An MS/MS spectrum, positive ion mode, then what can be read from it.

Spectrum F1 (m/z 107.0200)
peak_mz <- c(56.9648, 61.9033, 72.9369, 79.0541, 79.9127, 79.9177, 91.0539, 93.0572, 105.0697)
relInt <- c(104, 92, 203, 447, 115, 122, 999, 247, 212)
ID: Not annotated. Retention time: 878 s.

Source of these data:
Listed for the study as a whole: Bacteria, Fungi
Instrument: Q Exactive Plus
Study design: Thirty wood species were naturally inoculated, wetted and held at high humidity to study how wood extractive chemistry relates to microbial growth. Wood shavings and surface swab extracts were profiled by reverse phase LC-MS/MS.
Preparation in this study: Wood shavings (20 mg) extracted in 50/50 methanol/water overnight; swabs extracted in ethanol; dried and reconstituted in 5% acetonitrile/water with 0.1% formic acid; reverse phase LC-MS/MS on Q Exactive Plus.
Material: wood shavings extract
Extract: 50% methanol soak
Method: reverse phase LC-MS/MS, Q Exactive Plus
Dataset: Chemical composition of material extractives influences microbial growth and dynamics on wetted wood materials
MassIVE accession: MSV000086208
